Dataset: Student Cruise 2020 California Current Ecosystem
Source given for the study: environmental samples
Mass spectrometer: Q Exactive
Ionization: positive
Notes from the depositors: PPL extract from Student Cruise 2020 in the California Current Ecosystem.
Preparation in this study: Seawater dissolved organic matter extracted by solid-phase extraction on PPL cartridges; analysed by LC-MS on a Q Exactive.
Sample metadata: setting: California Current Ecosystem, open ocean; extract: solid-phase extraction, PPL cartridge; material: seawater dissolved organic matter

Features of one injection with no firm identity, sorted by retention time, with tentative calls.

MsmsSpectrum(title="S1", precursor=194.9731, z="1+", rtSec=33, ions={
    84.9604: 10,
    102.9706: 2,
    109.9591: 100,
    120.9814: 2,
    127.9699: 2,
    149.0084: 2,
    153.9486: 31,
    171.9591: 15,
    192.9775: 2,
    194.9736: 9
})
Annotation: Reads as inorganic or metal-containing ion.

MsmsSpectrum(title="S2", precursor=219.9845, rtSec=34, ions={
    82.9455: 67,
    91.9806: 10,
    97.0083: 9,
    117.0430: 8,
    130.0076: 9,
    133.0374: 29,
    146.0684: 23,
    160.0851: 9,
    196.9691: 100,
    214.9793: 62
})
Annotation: Reads as inorganic or metal-containing ion.

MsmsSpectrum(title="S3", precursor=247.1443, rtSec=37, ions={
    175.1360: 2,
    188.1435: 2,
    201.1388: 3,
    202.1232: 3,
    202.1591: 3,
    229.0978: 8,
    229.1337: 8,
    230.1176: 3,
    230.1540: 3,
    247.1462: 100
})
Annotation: Best ion formula, uncertain: C14H19N2O2+.
Fragment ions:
- 247.1462 C14H19N2O2+ precursor
- 230.1176 C14H16NO2+ loss of NH3
- 229.1337 C14H17N2O+ loss of H2O
- 202.1232 C13H16NO+ loss of CH3NO
- 201.1388 C13H17N2+ loss of CH2O2
- 188.1435 C13H18N+ loss of CHNO2
- 175.1360 C12H17N+•

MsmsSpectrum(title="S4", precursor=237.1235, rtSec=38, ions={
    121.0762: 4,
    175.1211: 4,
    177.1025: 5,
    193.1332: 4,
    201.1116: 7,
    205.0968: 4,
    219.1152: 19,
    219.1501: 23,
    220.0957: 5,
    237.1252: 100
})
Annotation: Best ion formula, uncertain: C12H17N2O3+. The call may need more than this one scan.

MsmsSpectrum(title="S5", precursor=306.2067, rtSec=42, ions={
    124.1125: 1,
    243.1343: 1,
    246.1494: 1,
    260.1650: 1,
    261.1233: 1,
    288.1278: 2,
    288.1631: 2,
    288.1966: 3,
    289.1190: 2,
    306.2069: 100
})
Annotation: Best ion formula, uncertain: C18H28NO3+.

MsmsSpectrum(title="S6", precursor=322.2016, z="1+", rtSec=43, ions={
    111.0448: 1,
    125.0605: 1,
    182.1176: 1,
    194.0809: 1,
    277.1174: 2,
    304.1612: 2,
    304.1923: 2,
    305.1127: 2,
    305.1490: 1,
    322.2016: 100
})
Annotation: The ion is C18H28NO4+. A better scan would help confirm this.

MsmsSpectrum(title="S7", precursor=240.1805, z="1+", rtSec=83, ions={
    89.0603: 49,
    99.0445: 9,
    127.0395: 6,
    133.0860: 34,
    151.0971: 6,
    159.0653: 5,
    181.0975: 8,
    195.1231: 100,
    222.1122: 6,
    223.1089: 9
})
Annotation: Likely formula C10H22O5 ([M+NH4]+, ion C10H26NO5+).
Possible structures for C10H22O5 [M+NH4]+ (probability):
- 3,6,9,12-Tetraoxatetradecan-1-ol, CCOCCOCCOCCOCCO: 0.43
- not listed: 0.57
Fragment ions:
- 195.1231 C8H19O5+ loss of C2H7N
- 151.0971 C6H15O4+ loss of C4H11NO
- 99.0445 C5H7O2+
- 89.0603 C4H9O2+

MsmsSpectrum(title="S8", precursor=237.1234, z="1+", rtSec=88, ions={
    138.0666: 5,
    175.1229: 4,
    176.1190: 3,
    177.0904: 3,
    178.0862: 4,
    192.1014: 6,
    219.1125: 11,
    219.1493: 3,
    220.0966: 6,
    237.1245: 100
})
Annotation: Likely formula C12H16N2O3 ([M+H]+, ion C12H17N2O3+).
Fragment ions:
- 237.1245 C12H17N2O3+ precursor
- 220.0966 C12H14NO3+ loss of NH3
- 178.0862 C10H12NO2+ loss of C2H5NO
- 175.1229 C11H15N2+ loss of CH2O3

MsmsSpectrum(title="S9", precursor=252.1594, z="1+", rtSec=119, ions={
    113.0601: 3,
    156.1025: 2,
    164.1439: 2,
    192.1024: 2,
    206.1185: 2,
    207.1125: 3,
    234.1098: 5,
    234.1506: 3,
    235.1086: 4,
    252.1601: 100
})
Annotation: Best ion formula, uncertain: C14H22NO3+.
Fragment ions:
- 252.1601 C14H22NO3+ precursor
- 234.1506 C14H20NO2+ loss of H2O
- 206.1185 C12H16NO2+ loss of C2H6O
- 192.1024 C11H14NO2+ loss of C3H8O
- 164.1439 C11H18N+ loss of C3H4O3
- 156.1025 C8H14NO2+ loss of C6H8O
- 113.0601 C6H9O2+

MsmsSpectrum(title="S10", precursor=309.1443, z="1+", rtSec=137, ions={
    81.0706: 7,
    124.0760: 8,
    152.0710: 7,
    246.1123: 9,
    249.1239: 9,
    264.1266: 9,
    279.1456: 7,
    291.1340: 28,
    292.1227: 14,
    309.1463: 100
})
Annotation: The ion is C15H21N2O5+. A better scan would help confirm this.
Fragment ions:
- 309.1463 C15H21N2O5+ precursor
- 291.1340 C15H19N2O4+ loss of H2O
- 249.1239 C13H17N2O3+ loss of C2H4O2
- 246.1123 C14H16NO3+ loss of CH5NO2
- 152.0710 C8H10NO2+
- 124.0760 C7H10NO+
- 81.0706 C6H9+

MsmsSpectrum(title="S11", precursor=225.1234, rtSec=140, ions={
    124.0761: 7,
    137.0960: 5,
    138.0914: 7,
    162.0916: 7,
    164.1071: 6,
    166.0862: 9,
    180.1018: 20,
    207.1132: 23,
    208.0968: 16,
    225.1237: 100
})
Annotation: Likely formula C11H16N2O3 ([M+H]+, ion C11H17N2O3+).
Fragment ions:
- 225.1237 C11H17N2O3+ precursor
- 208.0968 C11H14NO3+ loss of NH3
- 207.1132 C11H15N2O2+ loss of H2O
- 180.1018 C10H14NO2+ loss of CH3NO
- 166.0862 C9H12NO2+ loss of C2H5NO
- 164.1071 C10H14NO+ loss of CH3NO2
- 162.0916 C10H12NO+ loss of CH5NO2
- 138.0914 C8H12NO+ loss of C3H5NO2
- 137.0960 C9H13O+ loss of C2H4N2O2
- 124.0761 C7H10NO+

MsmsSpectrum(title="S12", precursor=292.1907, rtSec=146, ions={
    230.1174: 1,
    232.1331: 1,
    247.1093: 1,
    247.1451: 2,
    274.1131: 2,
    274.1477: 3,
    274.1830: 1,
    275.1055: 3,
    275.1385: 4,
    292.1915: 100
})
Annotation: Best ion formula, uncertain: C17H26NO3+.

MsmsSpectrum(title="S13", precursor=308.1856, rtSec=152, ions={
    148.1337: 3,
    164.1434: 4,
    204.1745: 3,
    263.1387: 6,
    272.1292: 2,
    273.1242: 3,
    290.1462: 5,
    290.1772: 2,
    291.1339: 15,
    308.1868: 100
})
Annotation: Best ion formula, uncertain: C17H26NO4+. Another ion of the same compound would help confirm this.

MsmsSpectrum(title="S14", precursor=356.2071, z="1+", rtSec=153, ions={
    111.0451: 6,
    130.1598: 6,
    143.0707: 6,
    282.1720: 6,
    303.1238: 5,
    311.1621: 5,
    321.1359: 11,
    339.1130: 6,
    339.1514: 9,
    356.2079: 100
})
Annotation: Fragments with one fitting formula: 143.0707 C7H11O3+, 130.1598 C8H20N+.

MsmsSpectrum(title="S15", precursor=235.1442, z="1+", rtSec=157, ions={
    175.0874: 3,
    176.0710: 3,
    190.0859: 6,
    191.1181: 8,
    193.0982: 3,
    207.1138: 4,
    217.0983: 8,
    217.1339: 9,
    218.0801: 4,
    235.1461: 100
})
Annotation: Best ion formula, uncertain: C13H19N2O2+.
Fragment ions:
- 235.1461 C13H19N2O2+ precursor
- 217.1339 C13H17N2O+ loss of H2O
- 207.1138 C11H15N2O2+ loss of C2H4
- 193.0982 C10H13N2O2+ loss of C3H6
- 191.1181 C11H15N2O+ loss of C2H4O
- 176.0710 C10H10NO2+ loss of C3H9N
- 175.0874 C10H11N2O+ loss of C3H8O

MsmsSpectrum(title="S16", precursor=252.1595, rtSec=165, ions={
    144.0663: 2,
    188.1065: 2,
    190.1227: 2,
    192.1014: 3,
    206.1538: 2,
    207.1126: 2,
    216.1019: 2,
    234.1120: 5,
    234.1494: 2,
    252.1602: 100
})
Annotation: Best ion formula, uncertain: C14H22NO3+.
Fragment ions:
- 252.1602 C14H22NO3+ precursor
- 234.1494 C14H20NO2+ loss of H2O
- 206.1538 C13H20NO+ loss of CH2O2
- 190.1227 C12H16NO+ loss of C2H6O2
- 144.0663 C6H10NO3+

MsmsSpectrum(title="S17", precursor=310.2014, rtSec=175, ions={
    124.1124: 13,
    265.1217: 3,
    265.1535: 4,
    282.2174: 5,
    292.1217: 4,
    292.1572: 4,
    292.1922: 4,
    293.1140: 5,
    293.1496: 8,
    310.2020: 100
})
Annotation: Best ion formula, uncertain: C17H28NO4+.

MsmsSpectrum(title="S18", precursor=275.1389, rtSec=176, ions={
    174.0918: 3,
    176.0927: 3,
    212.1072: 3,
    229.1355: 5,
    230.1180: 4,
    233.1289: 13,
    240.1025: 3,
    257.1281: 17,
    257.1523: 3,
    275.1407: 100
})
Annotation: The ion is C15H19N2O3+.
Fragment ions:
- 275.1407 C15H19N2O3+ precursor
- 240.1025 C15H14NO2+ loss of H2O + NH3
- 233.1289 C13H17N2O2+ loss of C2H2O
- 230.1180 C14H16NO2+ loss of CH3NO
- 212.1072 C14H14NO+ loss of CH5NO2
- 174.0918 C11H12NO+

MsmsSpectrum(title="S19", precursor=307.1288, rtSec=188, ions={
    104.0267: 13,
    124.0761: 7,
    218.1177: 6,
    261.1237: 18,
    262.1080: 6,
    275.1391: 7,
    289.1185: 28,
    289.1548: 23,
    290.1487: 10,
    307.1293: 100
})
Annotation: Best ion formula, uncertain: C15H19N2O5+.
Fragment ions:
- 307.1293 C15H19N2O5+ precursor
- 289.1185 C15H17N2O4+ loss of H2O
- 262.1080 C14H16NO4+ loss of CH3NO
- 261.1237 C14H17N2O3+ loss of CH2O2
- 218.1177 C13H16NO2+ loss of C2H3NO3
- 124.0761 C7H10NO+
- 104.0267 C7H4O+•

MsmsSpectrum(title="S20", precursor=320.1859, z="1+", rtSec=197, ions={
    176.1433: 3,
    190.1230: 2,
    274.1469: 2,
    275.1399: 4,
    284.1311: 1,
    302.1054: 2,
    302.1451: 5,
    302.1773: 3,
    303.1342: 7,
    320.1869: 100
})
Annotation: Likely formula C18H25NO4 ([M+H]+, ion C18H26NO4+).

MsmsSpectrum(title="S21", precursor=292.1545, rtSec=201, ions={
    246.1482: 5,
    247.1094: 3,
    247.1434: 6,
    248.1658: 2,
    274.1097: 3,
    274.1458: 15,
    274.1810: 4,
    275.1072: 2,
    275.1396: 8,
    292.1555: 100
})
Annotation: The ion is C16H22NO4+.

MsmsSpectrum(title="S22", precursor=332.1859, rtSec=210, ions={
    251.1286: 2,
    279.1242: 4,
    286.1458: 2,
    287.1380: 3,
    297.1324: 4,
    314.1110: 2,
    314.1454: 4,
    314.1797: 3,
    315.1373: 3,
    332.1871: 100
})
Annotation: Best ion formula, uncertain: C19H26NO4+.

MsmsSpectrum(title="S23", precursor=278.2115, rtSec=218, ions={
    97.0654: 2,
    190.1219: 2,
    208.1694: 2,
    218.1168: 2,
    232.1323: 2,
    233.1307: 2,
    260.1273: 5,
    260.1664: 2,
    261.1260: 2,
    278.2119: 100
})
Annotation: Best ion formula, uncertain: C17H28NO2+.

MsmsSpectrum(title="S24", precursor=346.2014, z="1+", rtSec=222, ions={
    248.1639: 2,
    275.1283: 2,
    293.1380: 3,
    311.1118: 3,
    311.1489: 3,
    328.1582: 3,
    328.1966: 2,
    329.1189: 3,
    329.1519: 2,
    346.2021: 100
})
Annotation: Best ion formula, uncertain: C20H28NO4+.

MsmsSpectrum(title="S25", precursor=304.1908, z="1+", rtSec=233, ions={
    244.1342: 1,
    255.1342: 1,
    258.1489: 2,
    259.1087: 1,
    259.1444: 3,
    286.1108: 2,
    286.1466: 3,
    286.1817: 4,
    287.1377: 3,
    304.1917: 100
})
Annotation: Best ion formula, uncertain: C18H26NO3+.
Fragment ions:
- 304.1917 C18H26NO3+ precursor
- 286.1817 C18H24NO2+ loss of H2O
- 258.1489 C16H20NO2+ loss of C2H6O
- 244.1342 C15H18NO2+ loss of C3H8O

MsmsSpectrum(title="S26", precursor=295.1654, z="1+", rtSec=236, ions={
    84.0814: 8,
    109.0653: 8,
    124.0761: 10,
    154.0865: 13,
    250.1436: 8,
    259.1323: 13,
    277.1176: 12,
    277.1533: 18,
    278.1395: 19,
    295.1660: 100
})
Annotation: Likely formula C15H22N2O4 ([M+H]+, ion C15H23N2O4+).
Fragment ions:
- 295.1660 C15H23N2O4+ precursor
- 278.1395 C15H20NO4+ loss of NH3
- 250.1436 C14H20NO3+ loss of CH3NO
- 154.0865 C8H12NO2+
- 124.0761 C7H10NO+
- 109.0653 C7H9O+
- 84.0814 C5H10N+

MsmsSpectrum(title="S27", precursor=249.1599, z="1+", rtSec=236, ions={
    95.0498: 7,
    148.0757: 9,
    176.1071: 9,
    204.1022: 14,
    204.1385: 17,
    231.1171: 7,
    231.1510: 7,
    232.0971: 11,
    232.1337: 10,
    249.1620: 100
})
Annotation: Best ion formula, uncertain: C14H21N2O2+.
Fragment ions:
- 249.1620 C14H21N2O2+ precursor
- 232.1337 C14H18NO2+ loss of NH3
- 204.1385 C13H18NO+ loss of CH3NO
- 204.1022 C12H14NO2+ loss of C2H7N
- 176.1071 C11H14NO+ loss of C3H7NO
- 148.0757 C9H10NO+
- 95.0498 C6H7O+

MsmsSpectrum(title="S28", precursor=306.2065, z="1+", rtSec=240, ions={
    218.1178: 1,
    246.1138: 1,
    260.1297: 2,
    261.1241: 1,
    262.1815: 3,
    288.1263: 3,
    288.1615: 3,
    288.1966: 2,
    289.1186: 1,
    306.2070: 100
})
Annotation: Likely formula C18H27NO3 ([M+H]+, ion C18H28NO3+).
Fragment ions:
- 306.2070 C18H28NO3+ precursor
- 288.1966 C18H26NO2+ loss of H2O
- 262.1815 C16H24NO2+ loss of C2H4O
- 218.1178 C13H16NO2+ loss of C5H12O

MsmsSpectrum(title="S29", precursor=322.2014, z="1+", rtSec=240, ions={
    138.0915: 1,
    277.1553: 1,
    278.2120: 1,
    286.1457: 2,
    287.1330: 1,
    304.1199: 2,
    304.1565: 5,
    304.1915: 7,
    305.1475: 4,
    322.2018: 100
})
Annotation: Best ion formula, uncertain: C18H28NO4+.
Fragment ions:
- 322.2018 C18H28NO4+ precursor
- 304.1915 C18H26NO3+ loss of H2O
- 278.2120 C17H28NO2+ loss of CO2
- 138.0915 C8H12NO+

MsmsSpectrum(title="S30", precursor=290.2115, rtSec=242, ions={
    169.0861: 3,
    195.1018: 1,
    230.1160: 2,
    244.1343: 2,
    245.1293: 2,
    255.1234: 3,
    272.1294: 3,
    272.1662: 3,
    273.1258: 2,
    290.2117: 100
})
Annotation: Best ion formula, uncertain: C18H28NO2+.
